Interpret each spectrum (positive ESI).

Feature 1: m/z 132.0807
79.0557 8
80.9726 8
90.0461 7
95.0501 8
102.9981 9
103.0552 14 C8H7+ loss of CH3N
105.0449 9
105.0665 10
108.0411 4
115.0548 45 C9H7+ loss of NH3
117.0568 100 C8H7N+•
118.0648 8 C8H8N+ loss of CH2
118.9097 12
130.0662 57
132.0810 24 C9H10N+ (precursor)
ID: Composition C9H10N+; not identified further. This scan alone may not settle the call. Confidence 0.98. RT 2.1 min.

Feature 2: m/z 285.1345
84.9596 6
103.0560 6
109.0408 7
110.0717 100 C5H8N3+ loss of C10H9NO2
111.0767 16
120.0813 39 C8H10N+ loss of C7H7N3O2
121.0849 9
130.0642 9 C9H8N+ loss of C6H9N3O2
138.0662 14 C6H8N3O+ loss of C9H9NO
143.1206 10
158.0921 7 C6H12N3O2+ loss of C9H5N
166.0600 15
174.0103 7
203.0848 13
212.1177 43 C13H14N3+ loss of C2H3NO2
213.1258 12 C13H15N3+•
233.0172 7
240.1175 7
241.0625 6
247.0634 10
267.1266 6
285.1315 22 C15H17N4O2+ (precursor)
ID: Ion C15H17N4O2+, likely [M+H]+ of C15H16N4O2; structure open. Likely class: Carboxylic acids and derivatives. Confidence 0.80. RT 1.9 min.
Candidates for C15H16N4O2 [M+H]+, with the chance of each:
- 0.21 CYCLO(-HIS-PHE), O=C1NC(Cc2cnc[nH]2)C(=O)NC1Cc1ccccc1
- 0.79 not listed

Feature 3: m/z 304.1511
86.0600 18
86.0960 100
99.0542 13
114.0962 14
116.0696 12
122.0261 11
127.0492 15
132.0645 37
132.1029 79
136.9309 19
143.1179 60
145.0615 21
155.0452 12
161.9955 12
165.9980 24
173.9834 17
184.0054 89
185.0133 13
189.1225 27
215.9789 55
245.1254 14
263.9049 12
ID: Tentative composition C12H22N3O6+. RT 1.9 min.

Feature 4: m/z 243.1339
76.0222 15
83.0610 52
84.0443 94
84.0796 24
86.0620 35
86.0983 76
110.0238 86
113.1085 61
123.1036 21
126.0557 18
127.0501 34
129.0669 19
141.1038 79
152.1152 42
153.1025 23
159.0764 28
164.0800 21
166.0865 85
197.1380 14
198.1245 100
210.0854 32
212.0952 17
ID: Tentative composition C11H19N2O4+. RT 1.2 min.

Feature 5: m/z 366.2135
86.0969 14 C5H12N+
110.0712 100 C5H8N3+
116.0708 21 C5H10NO2+
124.0865 14 C6H10N3+
134.0941 14
135.0278 14
136.9337 15
140.0689 19 C5H8N4O+•
149.0734 14
172.0518 13 C11H8O2+•
178.1354 47 C12H18O+•
181.0336 14
202.0760 14
206.1348 15
208.0825 16 C8H10N5O2+ loss of C9H18O2
215.0561 20
223.1551 74 C11H19N4O+ loss of C6H9NO3
233.0553 19
240.1321 16
245.9430 16
251.1518 49 C14H21NO3+•
258.9713 15
ID: Tentative composition C17H28N5O4+. Confidence 0.65. RT 1.5 min.
Candidates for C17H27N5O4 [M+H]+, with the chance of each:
- 0.15 CCC(C)C(N)C(=O)NC(Cc1cnc[nH]1)C(=O)N1CCCC1C(=O)O
- 0.14 CCC(C)C(NC(=O)C(N)Cc1cnc[nH]1)C(=O)N1CCCC1C(=O)O
- 0.11 CC(C)CC(NC(=O)C(N)Cc1cnc[nH]1)C(=O)N1CCCC1C(=O)O
- 0.07 CC(C)CC(N)C(=O)NC(Cc1cnc[nH]1)C(=O)N1CCCC1C(=O)O
- 0.03 CC(C)CC(NC(=O)C(Cc1cnc[nH]1)NC(=O)C1CCCN1)C(=O)O
- 0.50 not listed

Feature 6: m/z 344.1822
84.0450 13 C4H6NO+
84.0815 20 C5H10N+
102.0541 14 C4H8NO2+
110.0723 14
114.0771 9
116.0715 100 C5H10NO2+
125.0710 16 C6H9N2O+
126.9239 11
136.0416 8
139.0356 8 C2H7N2O5+
141.1021 11 C7H13N2O+
143.1183 13 C7H15N2O+
152.0582 12 C7H8N2O2+•
154.9123 9
181.1060 9
201.1220 31
202.1134 9
209.0929 20 C10H13N2O3+ loss of C5H13NO3
227.1060 30 C13H13N3O+•
229.1218 14 C13H15N3O+•
238.9877 10
293.1195 10
ID: Ion C15H26N3O6+, likely [M+H]+ of C15H25N3O6; structure open. Confidence 0.77. RT 1.2 min.
Candidates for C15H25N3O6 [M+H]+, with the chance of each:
- 0.12 Glu-Val-Pro, CC(C)C(NC(=O)C(N)CCC(=O)O)C(=O)N1CCCC1C(=O)O
- 0.11 Asp-Leu-Pro, CC(C)CC(NC(=O)C(N)CC(=O)O)C(=O)N1CCCC1C(=O)O
- 0.11 Asp-Ile-Pro, CCC(C)C(NC(=O)C(N)CC(=O)O)C(=O)N1CCCC1C(=O)O
- 0.66 not listed

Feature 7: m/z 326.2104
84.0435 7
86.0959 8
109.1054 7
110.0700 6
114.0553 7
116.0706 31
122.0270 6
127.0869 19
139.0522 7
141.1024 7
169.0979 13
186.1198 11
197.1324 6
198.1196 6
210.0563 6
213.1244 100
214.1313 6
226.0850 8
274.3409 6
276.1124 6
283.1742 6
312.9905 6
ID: Tentative composition C21H28NO2+. This scan alone may not settle the call. Some main peaks are unassigned, so the spectrum may be mixed. RT 2.0 min.

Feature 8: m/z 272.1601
84.0439 35 C4H6NO+ loss of C8H16N2O3
84.0823 24
109.0097 11
112.0489 13
121.0653 33 C8H9O+ loss of C4H13N3O3
127.0863 90 C6H11N2O+ loss of C6H11NO3
128.0704 15 C6H10NO2+ loss of C6H12N2O2
133.0761 14 C8H9N2+ loss of C4H13NO4
136.0609 12 C4H10NO4+ loss of C8H12N2
150.0561 12
152.0794 54
155.0796 23
164.0829 21 C10H12O2+•
173.0890 11
178.0984 46 C9H12N3O+ loss of C3H10O3
181.0440 11
206.0932 100 C10H12N3O2+ loss of C2H10O2
207.0968 15
215.1365 24
224.1023 79 C10H14N3O3+ loss of C2H8O
252.0980 24
270.1083 56
ID: Composition C12H22N3O4+; not identified further. This scan alone may not settle the call. Confidence 0.95. RT 1.0 min.
Candidates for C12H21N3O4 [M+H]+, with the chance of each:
- 0.18 Gly-Pro-Val, CC(C)C(NC(=O)C1CCCN1C(=O)CN)C(=O)O
- 0.82 not listed

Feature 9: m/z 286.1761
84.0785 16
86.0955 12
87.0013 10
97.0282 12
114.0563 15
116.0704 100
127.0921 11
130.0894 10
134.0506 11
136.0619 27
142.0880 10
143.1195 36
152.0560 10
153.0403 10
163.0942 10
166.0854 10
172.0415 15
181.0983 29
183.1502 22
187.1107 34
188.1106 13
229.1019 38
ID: Composition C13H24N3O4+; not identified further. This scan alone may not settle the call. RT 1.1 min.

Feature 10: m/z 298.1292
84.0784 14
86.0586 13
87.0314 18
105.0694 20 C8H9+ loss of C6H11NO6
119.0472 13
119.0753 12
120.0810 34 C8H10N+ loss of C6H10O6
131.0570 15
132.0805 56 C9H10N+ loss of C5H10O6
136.0723 24
144.0781 14
152.0539 32
162.0921 19 C10H12NO+ loss of C4H8O5
166.0719 65 C5H12NO5+ loss of C9H8O
167.0574 24 C8H9NO3+•
169.0651 12 C12H9O+ loss of C2H11NO5
198.0896 15 C10H14O4+•
216.1071 27
234.1118 100 C13H16NO3+ loss of CH2O2 + H2O
235.1127 13
262.1070 34 C14H16NO4+ loss of 2 H2O
280.1149 20
ID: Ion C14H20NO6+, likely [M+H]+ of C14H19NO6; structure open. Likely class: Carboxylic acids and derivatives. This scan alone may not settle the call. Confidence 0.85. RT 1.2 min.
Candidates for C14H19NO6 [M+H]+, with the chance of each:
- 0.09 O=C(O)C(Cc1ccccc1)NCC(=O)C(O)C(O)CO
- 0.07 O=C(O)C(Cc1ccccc1)NCC1(O)OCC(O)C1O
- 0.04 O=CC(NC(Cc1ccccc1)C(=O)O)C(O)C(O)CO (in silico)
- 0.80 not listed

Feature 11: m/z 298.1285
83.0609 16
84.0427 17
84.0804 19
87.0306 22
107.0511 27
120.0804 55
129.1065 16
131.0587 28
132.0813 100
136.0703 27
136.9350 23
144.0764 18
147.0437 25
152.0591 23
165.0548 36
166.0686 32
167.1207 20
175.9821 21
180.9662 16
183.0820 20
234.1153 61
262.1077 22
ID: Tentative composition C14H20NO6+. RT 1.2 min.

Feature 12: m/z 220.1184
80.9838 8
81.0342 6 C5H5O+ loss of C4H13NO4
86.0983 22
91.0556 5
93.0727 7
94.8978 6
98.0237 8 C4H4NO2+ loss of C5H14O3
98.0931 6
103.0534 17 C8H7+ loss of CH11NO5
110.0761 9
112.0230 10
112.0877 5
115.0498 5
120.0802 100 C8H10N+ loss of CH8O5
124.0758 19 C7H10NO+ loss of C2H8O4
126.0384 6
128.1092 11
132.0446 12 C8H6NO+ loss of CH12O4
140.9546 5
157.0724 6
158.0616 20
189.0470 5
ID: Tentative composition C9H18NO5+. Confidence 0.66. RT 1.4 min.

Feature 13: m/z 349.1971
84.0831 29
86.0974 35 C5H12N+
108.0465 10
114.0919 17 C6H12NO+
126.0553 12 C6H8NO2+
131.0579 11
141.1031 13 C7H13N2O+
142.0861 17 C7H12NO2+
150.0920 15 C9H12NO+ loss of C6H17NO6
152.1072 11 C9H14NO+ loss of C6H15NO6
166.0942 13
168.1000 25
174.0228 9
182.0263 12
184.0115 9
186.1131 100 C9H16NO3+ loss of C6H13NO4
200.0398 22
201.1168 14
227.1411 14
227.9937 10
295.1630 35
296.1696 9 C12H26NO7+ loss of C3H3N
ID: Ion C15H29N2O7+, likely [M+H]+ of C15H28N2O7; structure open. This scan alone may not settle the call. Confidence 0.79. RT 1.3 min.

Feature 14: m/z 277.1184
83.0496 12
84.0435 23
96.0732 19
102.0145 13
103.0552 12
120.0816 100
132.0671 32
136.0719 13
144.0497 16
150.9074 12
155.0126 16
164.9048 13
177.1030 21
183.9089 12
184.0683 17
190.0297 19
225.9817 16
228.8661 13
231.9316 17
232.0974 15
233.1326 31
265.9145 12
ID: Tentative composition C14H17N2O4+. RT 2.0 min.

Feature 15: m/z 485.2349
86.0614 17
112.0516 7
114.0560 11
120.0804 15 C8H10N+
127.0887 10
129.0663 11 C5H9N2O2+
142.0500 11 C6H8NO3+
143.0794 9
155.0802 17 C5H9N5O+•
166.0892 12
171.0760 29 C7H11N2O3+
176.0355 8
190.0935 8 C5H12N5O3+
211.1050 27
226.1221 18 C15H16NO+
233.0595 18 C16H9O2+
242.1051 8
260.1240 100 C10H18N3O5+
261.1292 8
268.1304 9
357.1764 55 C15H25N4O6+ loss of C5H8N2O2
358.1754 23 C19H24N3O4+ loss of CH9N3O4
ID: Tentative composition C20H33N6O8+. This scan alone may not settle the call. Confidence 0.72. RT 1.1 min.

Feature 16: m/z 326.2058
82.0674 19
96.0792 8
97.0110 11
102.0515 8
108.0442 8 C6H6NO+
116.0705 21 C5H10NO2+
117.0684 15
126.0535 8
127.0891 12
154.9710 9
163.0025 10
186.1237 25 C8H16N3O2+ loss of C8H12O2
190.8690 9
197.0435 8
206.0858 10
213.1239 100 C10H17N2O3+ loss of C6H11NO
214.1259 17
215.0516 8
224.0883 12
243.0669 8
276.1156 9
290.8918 9
ID: Ion C16H28N3O4+, likely [M+H]+ of C16H27N3O4; structure open. This scan alone may not settle the call. Confidence 0.77. RT 1.9 min.
Candidates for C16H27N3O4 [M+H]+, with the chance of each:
- 0.32 Ile-Pro-Pro, CCC(C)C(N)C(=O)N1CCCC1C(=O)N1CCCC1C(=O)O
- 0.29 Leu-Pro-Pro, CC(C)CC(N)C(=O)N1CCCC1C(=O)N1CCCC1C(=O)O
- 0.39 not listed

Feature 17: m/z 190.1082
84.0448 66 C4H6NO+ loss of C4H10O3
84.9615 5
85.0325 7
85.0459 9
85.0852 4
86.0973 100 C5H12N+ loss of C3H4O4
102.0551 33 C4H8NO2+ loss of C4H8O2
113.0349 11
115.9417 5
116.9671 8
120.0832 8
130.0496 22 C5H8NO3+ loss of C3H8O
132.0551 5
132.1061 10
133.1058 8
135.0091 7
141.0654 14
143.1173 11
148.0586 7
149.9522 5
178.9880 5
182.9891 5
ID: Composition C8H16NO4+; not identified further. Likely class: Carboxylic acids and derivatives. This scan alone may not settle the call. Confidence 0.98. RT 1.2 min.

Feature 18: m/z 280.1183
79.0549 11 C6H7+
86.0570 10
87.0430 10
100.0198 9
102.0558 11 C4H8NO2+ loss of C10H10O3
103.0559 11
107.0508 26
120.0815 87 C8H10N+ loss of C6H8O5
121.0842 9
132.0110 10
132.0685 45
135.0981 9
150.0763 100 C5H12NO4+ loss of C9H6O
154.0125 9 C6H4NO4+ loss of C8H14O
180.0797 10 C13H10N+ loss of CH8O5
186.0888 9
198.0933 10
215.1444 9
234.1136 33 C13H16NO3+ loss of CH2O2
246.0826 10
262.0962 9
262.1464 9
ID: Ion C14H18NO5+, likely [M+H]+ of C14H17NO5; structure open. Confidence 0.81. RT 1.2 min.
Candidates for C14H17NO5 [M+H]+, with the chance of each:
- 0.35 5-[[(1S)-1-carboxy-2-phenylethyl]amino]-5-oxopentanoic acid, O=C(O)CCCC(=O)NC(Cc1ccccc1)C(=O)O
- 0.05 3-(1,4-dioxane-2-carbonylamino)-2-phenylpropanoic acid, O=C(NCC(C(=O)O)c1ccccc1)C1COCCO1
- 0.04 2-(1,4-dioxane-2-carbonylamino)-2-phenylpropanoic acid, CC(NC(=O)C1COCCO1)(C(=O)O)c1ccccc1
- 0.56 not listed

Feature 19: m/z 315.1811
75.0581 7
84.9606 7
86.0968 9 C5H12N+
121.0718 8
130.0644 100 C9H8N+ loss of C8H15N3O2
132.0836 15
132.1018 7 C6H14NO2+ loss of C11H9N3
136.9275 7
140.0734 7
141.0676 15
146.0297 11
149.0317 8
152.0183 7
153.1039 16
169.0982 11
173.1257 7
234.9745 8
253.1051 8
295.1943 10
298.1556 13 C17H20N3O2+ loss of NH3
299.1662 10
315.1795 16 C17H23N4O2+ (precursor)
ID: Tentative composition C17H23N4O2+. Confidence 0.54. RT 1.8 min.

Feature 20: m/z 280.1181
84.0798 5
86.0051 7
86.0575 7
87.0288 14
103.0545 7 C8H7+ loss of C6H11NO5
107.0508 4
109.0980 5
110.0704 4
117.0702 6 C9H9+ loss of C5H9NO5
120.0807 100 C8H10N+ loss of C6H8O5
130.0637 5
131.0583 8
132.0662 23 C5H10NO3+ loss of C9H8O2
133.0715 4
144.0798 4 C10H10N+ loss of C4H8O5
150.0764 31 C5H12NO4+ loss of C9H6O
156.0820 4
162.0933 6
167.1168 4
199.0957 5 C10H15O4+ loss of C4H3NO
214.1333 5
234.1110 17
ID: Ion C14H18NO5+, likely [M+H]+ of C14H17NO5; structure open. Likely class: Carboxylic acids and derivatives. Confidence 0.80. RT 1.2 min.

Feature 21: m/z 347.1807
86.0967 9 C5H12N+
102.0554 12 C4H8NO2+
105.0701 11 C8H9+
113.9953 8
126.0908 7 C7H12NO+
150.0923 26 C9H12NO+ loss of C6H15NO6
164.1115 7
168.1014 15 C9H14NO2+ loss of C6H13NO5
168.1223 9
183.1216 11
185.1640 15 C10H21N2O+ loss of C5H6O6
186.1129 100 C9H16NO3+ loss of C6H11NO4
187.1172 19
201.1300 9
202.0153 10
204.1236 12 C9H18NO4+ loss of C6H9NO3
209.9828 8
213.9612 14
227.9951 12
289.0755 7
293.1449 16
312.9973 8
ID: Tentative composition C15H27N2O7+. Another ion of the same compound would help confirm this. Confidence 0.50. RT 1.4 min.

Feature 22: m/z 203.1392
84.0442 7 C4H6NO+ loss of C5H13NO2
84.0802 33 C5H10N+ loss of C4H9NO3
85.0417 7
86.0969 100 C5H12N+ loss of C4H7NO3
90.0484 7
102.0548 8 C4H8NO2+ loss of C5H11NO
113.9399 6
113.9683 7
115.9606 6
116.0720 12
120.0800 6 C8H10N+ loss of CH9NO3
121.0665 6
130.9660 6
132.1001 23
135.0707 6
136.9296 11
146.9940 6
159.0212 6
161.0343 6
186.1114 9 C9H16NO3+ loss of NH3
200.1488 6
201.2389 6
ID: Ion C9H19N2O3+, likely [M+H]+ of C9H18N2O3; structure open. Likely class: Carboxylic acids and derivatives. Confidence 0.80. RT 1.1 min.
Candidates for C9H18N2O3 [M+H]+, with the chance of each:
- 0.10 Ala-Ile, CCC(C)C(NC(=O)C(C)N)C(=O)O
- 0.04 Ala-Leu, CC(C)CC(NC(=O)C(C)N)C(=O)O
- 0.04 2-(3-aminopropanoylamino)-3-methylpentanoic acid, CCC(C)C(NC(=O)CCN)C(=O)O
- 0.82 not listed

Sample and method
Sample origin: Parabacteroides merdae
MS platform: maXis
Method: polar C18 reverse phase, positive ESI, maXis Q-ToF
Material: bacterial culture
Time: 72 h anaerobic incubation
Extract: methanol
Medium: fecal culture medium with bile salts
Strain: Parabacteroides merdae CL03T12C32
Dataset: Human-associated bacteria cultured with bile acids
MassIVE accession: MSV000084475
